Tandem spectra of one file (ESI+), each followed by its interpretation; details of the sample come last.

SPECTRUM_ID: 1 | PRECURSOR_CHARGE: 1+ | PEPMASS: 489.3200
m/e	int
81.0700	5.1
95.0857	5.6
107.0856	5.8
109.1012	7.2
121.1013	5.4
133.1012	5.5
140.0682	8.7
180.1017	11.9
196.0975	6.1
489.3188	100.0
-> C27H46NaO6+; most likely C27H46O6 as [M+Na]+. No structure assigned. Eluted at 3.4 min.
Peak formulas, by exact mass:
489.3188: precursor
133.1012: C10H13+
109.1012: C8H13+
107.0856: C8H11+
95.0857: C7H11+
81.0700: C6H9+

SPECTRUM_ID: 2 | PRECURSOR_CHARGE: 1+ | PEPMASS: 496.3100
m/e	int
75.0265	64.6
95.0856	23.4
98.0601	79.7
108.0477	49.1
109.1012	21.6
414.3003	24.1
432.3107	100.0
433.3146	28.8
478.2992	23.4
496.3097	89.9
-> Tentative composition C27H46NO5S+. A better scan would help confirm this. Eluted at 3.4 min.
Peak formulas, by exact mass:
496.3097: precursor
478.2992: C27H44NO4S+ (loss of H2O)
432.3107: C26H42NO4+ (loss of CH4OS)
414.3003: C26H40NO3+ (loss of CH6O2S)
109.1012: C8H13+
108.0477: C3H10NOS+
98.0601: C5H8NO+
95.0856: C7H11+
75.0265: C3H7S+

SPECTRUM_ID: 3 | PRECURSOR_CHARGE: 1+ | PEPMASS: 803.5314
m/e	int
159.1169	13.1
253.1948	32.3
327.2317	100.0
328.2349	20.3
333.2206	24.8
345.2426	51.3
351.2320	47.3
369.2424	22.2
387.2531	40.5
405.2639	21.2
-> Small ions: 159.1169 C12H15+. Eluted at 3.5 min.

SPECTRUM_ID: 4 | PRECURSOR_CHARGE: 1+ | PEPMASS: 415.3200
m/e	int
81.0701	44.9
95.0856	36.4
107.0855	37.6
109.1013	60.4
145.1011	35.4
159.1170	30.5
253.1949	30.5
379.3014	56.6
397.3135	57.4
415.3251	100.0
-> Small ions: 159.1170 C12H15+, 145.1011 C11H13+, 109.1013 C8H13+, 107.0855 C8H11+, 95.0856 C7H11+, 81.0701 C6H9+. Eluted at 3.4 min.

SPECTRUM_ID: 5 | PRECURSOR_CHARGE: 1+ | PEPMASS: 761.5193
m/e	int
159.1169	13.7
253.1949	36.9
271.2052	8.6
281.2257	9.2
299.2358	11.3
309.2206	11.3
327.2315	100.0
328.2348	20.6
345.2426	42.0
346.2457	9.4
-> Tentative composition C44H73O10+. Eluted at 3.4 min.
Peak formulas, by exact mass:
345.2426: C22H33O3+
327.2315: C22H31O2+
309.2206: C22H29O+
299.2358: C21H31O+
281.2257: C21H29+
271.2052: C19H27O+
253.1949: C19H25+
159.1169: C12H15+
Possible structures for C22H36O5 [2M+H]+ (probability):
Bisnorcholic acid, CC(C(=O)O)C1CCC2C3C(O)CC4CC(O)CCC4(C)C3CC(O)C12C, p=0.30
Dinoravicholic acid, CC(C(=O)O)C1C(O)CC2C3C(O)CC4CC(O)CCC4(C)C3CCC21C, p=0.13
Dinorhyocholic acid, CC(C(=O)O)C1CCC2C3C(O)C(O)C4CC(O)CCC4(C)C3CCC12C, p=0.04
none of these, p=0.53

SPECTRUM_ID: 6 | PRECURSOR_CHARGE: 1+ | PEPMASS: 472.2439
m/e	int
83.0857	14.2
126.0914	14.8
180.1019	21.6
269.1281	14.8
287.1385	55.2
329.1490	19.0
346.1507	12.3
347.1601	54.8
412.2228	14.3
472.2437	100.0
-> Tentative composition C25H34N3O6+. Eluted at 3.5 min.
Peak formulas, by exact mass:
472.2437: precursor
412.2228: C23H30N3O4+ (loss of C2H4O2)
347.1601: C18H23N2O5+
346.1507: C18H22N2O5+•
329.1490: C18H21N2O4+
287.1385: C16H19N2O3+
269.1281: C16H17N2O2+
180.1019: C10H14NO2+
126.0914: C7H12NO+
83.0857: C6H11+

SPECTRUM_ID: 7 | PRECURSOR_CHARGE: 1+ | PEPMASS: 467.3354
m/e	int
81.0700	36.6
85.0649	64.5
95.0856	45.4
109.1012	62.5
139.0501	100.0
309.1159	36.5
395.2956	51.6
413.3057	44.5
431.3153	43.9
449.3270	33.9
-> Tentative composition C27H47O6+. Eluted at 3.4 min.
Peak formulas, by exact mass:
449.3270: C27H45O5+ (loss of H2O)
431.3153: C27H43O4+ (loss of 2 H2O)
413.3057: C27H41O3+ (loss of 3 H2O)
395.2956: C27H39O2+ (loss of H8O4)
109.1012: C8H13+
95.0856: C7H11+
85.0649: C5H9O+
81.0700: C6H9+

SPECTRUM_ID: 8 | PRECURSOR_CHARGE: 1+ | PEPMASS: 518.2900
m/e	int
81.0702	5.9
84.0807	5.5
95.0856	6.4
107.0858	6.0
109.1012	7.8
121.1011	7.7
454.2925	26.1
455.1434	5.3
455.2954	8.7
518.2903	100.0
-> Small ions: 109.1012 C8H13+, 107.0858 C8H11+, 95.0856 C7H11+, 84.0807 C5H10N+, 81.0702 C6H9+. Candidate ion formulas, none certain: C32H40NO5+ (score 0.30, explains 95%). Eluted at 3.5 min.

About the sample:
Sample origin: Rattus norvegicus
Instrument: Q Exactive
Sample: material: feces
Project: ONR RatStudy
